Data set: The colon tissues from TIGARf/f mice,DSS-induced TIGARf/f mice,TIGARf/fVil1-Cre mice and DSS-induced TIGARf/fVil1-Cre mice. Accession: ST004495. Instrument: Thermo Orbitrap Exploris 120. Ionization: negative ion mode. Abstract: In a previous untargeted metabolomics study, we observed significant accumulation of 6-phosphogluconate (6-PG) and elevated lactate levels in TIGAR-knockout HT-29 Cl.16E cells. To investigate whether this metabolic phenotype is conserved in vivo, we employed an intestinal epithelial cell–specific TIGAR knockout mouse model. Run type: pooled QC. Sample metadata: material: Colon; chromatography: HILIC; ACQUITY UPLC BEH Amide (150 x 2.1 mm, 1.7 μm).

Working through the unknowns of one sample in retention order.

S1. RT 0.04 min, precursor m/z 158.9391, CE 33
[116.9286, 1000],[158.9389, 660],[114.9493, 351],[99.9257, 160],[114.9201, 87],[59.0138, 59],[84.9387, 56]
Likely inorganic or metal-containing ion.

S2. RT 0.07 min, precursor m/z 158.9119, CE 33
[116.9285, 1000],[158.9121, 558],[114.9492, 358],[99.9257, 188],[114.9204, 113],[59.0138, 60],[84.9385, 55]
Likely inorganic or metal-containing ion. The spectrum may be mixed.

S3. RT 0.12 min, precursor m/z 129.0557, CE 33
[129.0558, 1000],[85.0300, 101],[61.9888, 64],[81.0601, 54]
Composition C6H9O3-; not identified further.

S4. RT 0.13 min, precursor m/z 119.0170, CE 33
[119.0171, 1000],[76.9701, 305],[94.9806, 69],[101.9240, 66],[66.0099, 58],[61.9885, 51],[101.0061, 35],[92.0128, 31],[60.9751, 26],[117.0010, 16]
Likely inorganic or metal-containing ion. This scan alone may not settle the call.

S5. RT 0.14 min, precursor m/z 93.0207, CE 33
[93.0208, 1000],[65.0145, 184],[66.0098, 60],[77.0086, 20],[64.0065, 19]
Likely formula C3H2N4 ([M-H]-, ion C3HN4-).

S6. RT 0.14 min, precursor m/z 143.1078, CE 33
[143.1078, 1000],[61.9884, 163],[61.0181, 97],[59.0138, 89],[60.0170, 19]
Composition C8H15O2-; not identified further.

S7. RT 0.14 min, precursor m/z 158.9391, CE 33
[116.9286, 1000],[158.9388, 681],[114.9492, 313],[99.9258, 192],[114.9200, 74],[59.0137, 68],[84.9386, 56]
Likely inorganic or metal-containing ion.

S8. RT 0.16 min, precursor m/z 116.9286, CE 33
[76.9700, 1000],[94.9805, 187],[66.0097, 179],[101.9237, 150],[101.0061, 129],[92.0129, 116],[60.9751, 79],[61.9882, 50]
Likely inorganic or metal-containing ion.

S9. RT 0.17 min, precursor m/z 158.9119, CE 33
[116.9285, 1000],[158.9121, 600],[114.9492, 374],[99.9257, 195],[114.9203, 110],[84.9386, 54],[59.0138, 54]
Likely inorganic or metal-containing ion. The spectrum may be mixed.

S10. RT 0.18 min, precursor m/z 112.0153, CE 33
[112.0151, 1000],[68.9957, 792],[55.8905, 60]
Best ion formula, uncertain: C3H2N3O2-. This scan alone may not settle the call.

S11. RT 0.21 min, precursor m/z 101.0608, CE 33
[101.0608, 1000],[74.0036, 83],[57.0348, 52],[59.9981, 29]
Best ion formula, uncertain: C5H9O2-.

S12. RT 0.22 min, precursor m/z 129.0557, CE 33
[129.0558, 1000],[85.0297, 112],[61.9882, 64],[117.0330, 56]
Composition C6H9O3-; not identified further.

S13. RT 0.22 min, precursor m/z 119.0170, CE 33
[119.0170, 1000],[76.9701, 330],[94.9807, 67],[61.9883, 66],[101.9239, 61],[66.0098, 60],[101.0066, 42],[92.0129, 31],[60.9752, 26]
Likely inorganic or metal-containing ion.

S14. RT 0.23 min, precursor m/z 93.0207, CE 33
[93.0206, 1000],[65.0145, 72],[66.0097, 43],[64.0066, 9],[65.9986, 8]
Likely formula C3H2N4 ([M-H]-, ion C3HN4-).

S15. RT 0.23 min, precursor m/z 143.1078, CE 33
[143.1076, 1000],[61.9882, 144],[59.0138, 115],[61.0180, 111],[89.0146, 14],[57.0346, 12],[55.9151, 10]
Composition C8H15O2-; not identified further.

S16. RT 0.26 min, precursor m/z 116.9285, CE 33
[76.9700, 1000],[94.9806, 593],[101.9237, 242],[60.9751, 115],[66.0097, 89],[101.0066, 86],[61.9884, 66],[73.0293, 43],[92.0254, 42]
Likely inorganic or metal-containing ion.
